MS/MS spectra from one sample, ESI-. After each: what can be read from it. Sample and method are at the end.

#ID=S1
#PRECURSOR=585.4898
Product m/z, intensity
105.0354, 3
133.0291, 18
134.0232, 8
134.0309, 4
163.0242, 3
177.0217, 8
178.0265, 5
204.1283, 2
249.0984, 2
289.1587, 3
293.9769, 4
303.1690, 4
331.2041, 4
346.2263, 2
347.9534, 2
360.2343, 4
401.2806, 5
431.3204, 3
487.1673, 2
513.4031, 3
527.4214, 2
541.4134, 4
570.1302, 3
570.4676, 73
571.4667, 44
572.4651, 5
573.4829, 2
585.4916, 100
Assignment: C38H65O4-; most likely C38H66O4 as [M-H]-. No structure assigned. This scan alone may not settle the call. Estimated probability 0.74. Eluted at 6.5 min. Collision energy 20.
Assigned peaks: 585.4916 precursor; 431.3204 C27H43O4-; 133.0291 C8H5O2-
Candidates for C38H66O4 [M-H]-, with the chance of each: 0.15 octacosyl (E)-3-(4-hydroxy-3-methoxyphenyl)prop-2-enoate, CCCCCCCCCCCCCCCCCCCCCCCCCCCCOC(=O)C=Cc1ccc(O)c(OC)c1; 0.03 Erythrinasinate A, CCCCCCCCCCCCCCCCCCCCCCCCCCCCOC(=O)C=Cc1ccc(OC)c(O)c1; 0.82 not listed

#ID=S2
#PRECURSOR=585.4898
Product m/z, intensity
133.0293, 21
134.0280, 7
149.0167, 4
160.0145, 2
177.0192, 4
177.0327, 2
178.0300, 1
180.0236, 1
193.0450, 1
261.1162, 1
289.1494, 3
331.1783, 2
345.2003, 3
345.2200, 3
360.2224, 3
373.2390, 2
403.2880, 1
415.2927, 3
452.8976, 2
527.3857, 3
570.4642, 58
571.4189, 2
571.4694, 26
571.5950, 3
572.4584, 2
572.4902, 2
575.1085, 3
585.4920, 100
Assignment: C38H65O4-; most likely C38H66O4 as [M-H]-. No structure assigned. This scan alone may not settle the call. Estimated probability 0.74. Eluted at 6.5 min. Collision energy 20.
Assigned peaks: 585.4920 precursor; 177.0192 C9H5O4-; 133.0293 C8H5O2-
Candidates for C38H66O4 [M-H]-, with the chance of each: 0.15 octacosyl (E)-3-(4-hydroxy-3-methoxyphenyl)prop-2-enoate, CCCCCCCCCCCCCCCCCCCCCCCCCCCCOC(=O)C=Cc1ccc(O)c(OC)c1; 0.03 Erythrinasinate A, CCCCCCCCCCCCCCCCCCCCCCCCCCCCOC(=O)C=Cc1ccc(OC)c(O)c1; 0.82 not listed

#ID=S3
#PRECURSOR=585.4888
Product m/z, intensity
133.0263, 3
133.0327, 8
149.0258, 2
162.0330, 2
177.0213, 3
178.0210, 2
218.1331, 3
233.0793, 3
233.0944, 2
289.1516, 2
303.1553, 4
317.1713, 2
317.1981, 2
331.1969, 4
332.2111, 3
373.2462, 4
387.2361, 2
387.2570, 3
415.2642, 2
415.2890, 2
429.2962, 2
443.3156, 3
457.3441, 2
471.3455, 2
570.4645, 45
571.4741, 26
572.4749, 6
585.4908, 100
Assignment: C38H65O4-; most likely C38H66O4 as [M-H]-. No structure assigned. Estimated probability 0.80. Eluted at 6.5 min. Collision energy 20.
Assigned peaks: 585.4908 precursor; 571.4741 C37H63O4-; 471.3455 C30H47O4-; 443.3156 C28H43O4-; 387.2570 C24H35O4-
Candidates for C38H66O4 [M-H]-, with the chance of each: 0.20 octacosyl (E)-3-(4-hydroxy-3-methoxyphenyl)prop-2-enoate, CCCCCCCCCCCCCCCCCCCCCCCCCCCCOC(=O)C=Cc1ccc(O)c(OC)c1; 0.04 Erythrinasinate A, CCCCCCCCCCCCCCCCCCCCCCCCCCCCOC(=O)C=Cc1ccc(OC)c(O)c1; 0.76 not listed

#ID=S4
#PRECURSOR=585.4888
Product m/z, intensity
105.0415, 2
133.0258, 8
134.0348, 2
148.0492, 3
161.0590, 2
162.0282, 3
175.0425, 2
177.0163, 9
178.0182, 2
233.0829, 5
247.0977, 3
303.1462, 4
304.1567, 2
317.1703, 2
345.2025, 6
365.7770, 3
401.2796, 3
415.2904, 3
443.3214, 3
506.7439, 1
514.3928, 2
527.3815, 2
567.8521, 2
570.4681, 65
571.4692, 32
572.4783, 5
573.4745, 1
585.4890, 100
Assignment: C38H65O4-; most likely C38H66O4 as [M-H]-. No structure assigned. This scan alone may not settle the call. Estimated probability 0.74. Eluted at 6.6 min. Collision energy 20.
Assigned peaks: 585.4890 precursor; 247.0977 C14H15O4-; 233.0829 C13H13O4-
Candidates for C38H66O4 [M-H]-, with the chance of each: 0.15 octacosyl (E)-3-(4-hydroxy-3-methoxyphenyl)prop-2-enoate, CCCCCCCCCCCCCCCCCCCCCCCCCCCCOC(=O)C=Cc1ccc(O)c(OC)c1; 0.03 Erythrinasinate A, CCCCCCCCCCCCCCCCCCCCCCCCCCCCOC(=O)C=Cc1ccc(OC)c(O)c1; 0.82 not listed

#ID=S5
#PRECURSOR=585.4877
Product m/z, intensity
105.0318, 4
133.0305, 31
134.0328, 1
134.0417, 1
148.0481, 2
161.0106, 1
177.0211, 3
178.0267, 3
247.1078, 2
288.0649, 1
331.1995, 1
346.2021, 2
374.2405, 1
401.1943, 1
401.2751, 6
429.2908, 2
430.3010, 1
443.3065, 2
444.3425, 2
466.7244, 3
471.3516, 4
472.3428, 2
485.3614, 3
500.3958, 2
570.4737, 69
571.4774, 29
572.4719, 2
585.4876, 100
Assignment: Ion formula probably C38H65O4-. This scan alone may not settle the call. Eluted at 6.6 min. Collision energy 20.

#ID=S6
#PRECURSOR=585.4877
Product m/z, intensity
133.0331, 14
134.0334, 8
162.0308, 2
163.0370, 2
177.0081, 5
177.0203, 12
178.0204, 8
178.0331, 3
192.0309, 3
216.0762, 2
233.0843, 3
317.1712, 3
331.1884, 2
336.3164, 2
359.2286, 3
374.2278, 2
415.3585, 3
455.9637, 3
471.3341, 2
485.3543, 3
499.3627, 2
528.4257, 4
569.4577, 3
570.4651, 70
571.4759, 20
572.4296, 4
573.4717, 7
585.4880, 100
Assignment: C38H65O4-; most likely C38H66O4 as [M-H]-. No structure assigned. This scan alone may not settle the call. Estimated probability 0.74. Eluted at 6.6 min. Collision energy 20.
Assigned peaks: 585.4880 precursor; 571.4759 C37H63O4-; 569.4577 C37H61O4-; 415.3585 C28H47O2-; 233.0843 C13H13O4-; 177.0203 C9H5O4-
Candidates for C38H66O4 [M-H]-, with the chance of each: 0.15 octacosyl (E)-3-(4-hydroxy-3-methoxyphenyl)prop-2-enoate, CCCCCCCCCCCCCCCCCCCCCCCCCCCCOC(=O)C=Cc1ccc(O)c(OC)c1; 0.03 Erythrinasinate A, CCCCCCCCCCCCCCCCCCCCCCCCCCCCOC(=O)C=Cc1ccc(OC)c(O)c1; 0.82 not listed

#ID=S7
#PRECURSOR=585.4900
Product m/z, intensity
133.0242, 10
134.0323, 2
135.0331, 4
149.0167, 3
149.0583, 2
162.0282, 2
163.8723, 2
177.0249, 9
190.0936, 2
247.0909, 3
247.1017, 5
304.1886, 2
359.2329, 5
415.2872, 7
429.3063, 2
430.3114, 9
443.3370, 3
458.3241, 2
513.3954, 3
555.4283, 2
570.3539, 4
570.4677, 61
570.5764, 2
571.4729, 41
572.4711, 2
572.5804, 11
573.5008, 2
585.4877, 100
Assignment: C38H65O4-; most likely C38H66O4 as [M-H]-. No structure assigned. This scan alone may not settle the call. Estimated probability 0.74. Eluted at 6.6 min. Collision energy 20.
Assigned peaks: 585.4877 precursor; 571.4729 C37H63O4-; 513.3954 C33H53O4-; 415.2872 C26H39O4-
Candidates for C38H66O4 [M-H]-, with the chance of each: 0.15 octacosyl (E)-3-(4-hydroxy-3-methoxyphenyl)prop-2-enoate, CCCCCCCCCCCCCCCCCCCCCCCCCCCCOC(=O)C=Cc1ccc(O)c(OC)c1; 0.03 Erythrinasinate A, CCCCCCCCCCCCCCCCCCCCCCCCCCCCOC(=O)C=Cc1ccc(OC)c(O)c1; 0.82 not listed

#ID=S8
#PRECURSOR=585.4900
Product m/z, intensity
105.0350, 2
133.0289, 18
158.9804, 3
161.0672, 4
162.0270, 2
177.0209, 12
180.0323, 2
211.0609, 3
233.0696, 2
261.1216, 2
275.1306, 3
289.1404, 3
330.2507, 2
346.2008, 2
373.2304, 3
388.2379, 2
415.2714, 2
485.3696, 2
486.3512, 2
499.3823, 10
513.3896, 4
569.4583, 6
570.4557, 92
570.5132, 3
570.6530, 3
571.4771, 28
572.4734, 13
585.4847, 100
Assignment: Ion formula probably C38H65O4-. This scan alone may not settle the call. Eluted at 6.6 min. Collision energy 20.

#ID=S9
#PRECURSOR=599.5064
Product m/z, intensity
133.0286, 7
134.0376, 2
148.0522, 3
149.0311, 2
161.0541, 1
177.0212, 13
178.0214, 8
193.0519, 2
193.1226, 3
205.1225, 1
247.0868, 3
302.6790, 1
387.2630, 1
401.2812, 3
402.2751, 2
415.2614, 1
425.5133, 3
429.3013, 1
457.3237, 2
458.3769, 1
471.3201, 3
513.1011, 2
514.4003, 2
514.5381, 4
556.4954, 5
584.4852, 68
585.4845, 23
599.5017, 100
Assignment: Ion formula probably C39H67O4-. Estimated probability 0.56. Eluted at 6.6 min. Collision energy 20.
Assigned peaks: 599.5017 precursor; 585.4845 C38H65O4-; 193.1226 C12H17O2-; 133.0286 C8H5O2-
Candidates for C39H68O4 [M-H]-, with the chance of each: 0.16 nonacosyl 3-(4-hydroxy-3-methoxyphenyl)prop-2-enoate, CCCCCCCCCCCCCCCCCCCCCCCCCCCCCOC(=O)C=Cc1ccc(O)c(OC)c1; 0.84 not listed

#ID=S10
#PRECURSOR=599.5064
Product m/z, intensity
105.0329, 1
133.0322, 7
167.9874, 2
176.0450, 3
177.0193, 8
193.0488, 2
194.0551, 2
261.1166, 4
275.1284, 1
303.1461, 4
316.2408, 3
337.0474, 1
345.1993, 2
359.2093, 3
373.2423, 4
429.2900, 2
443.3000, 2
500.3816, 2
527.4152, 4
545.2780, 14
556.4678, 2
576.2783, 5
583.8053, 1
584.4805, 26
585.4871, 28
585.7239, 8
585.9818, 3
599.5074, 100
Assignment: Ion formula probably C39H67O4-. Estimated probability 0.54. Eluted at 6.6 min. Collision energy 20.
Assigned peaks: 599.5074 precursor; 585.4871 C38H65O4-; 527.4152 C34H55O4-; 275.1284 C16H19O4-; 177.0193 C9H5O4-
Candidates for C39H68O4 [M-H]-, with the chance of each: 0.15 nonacosyl 3-(4-hydroxy-3-methoxyphenyl)prop-2-enoate, CCCCCCCCCCCCCCCCCCCCCCCCCCCCCOC(=O)C=Cc1ccc(O)c(OC)c1; 0.85 not listed

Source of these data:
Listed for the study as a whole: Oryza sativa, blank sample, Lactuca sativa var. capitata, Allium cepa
Instrument: Waters Xevo G2 Q-Tof
Sample: cultivar: Danshaku; organism: Solanum tuberosum; tissue: subterranean tuber epidermis
Study: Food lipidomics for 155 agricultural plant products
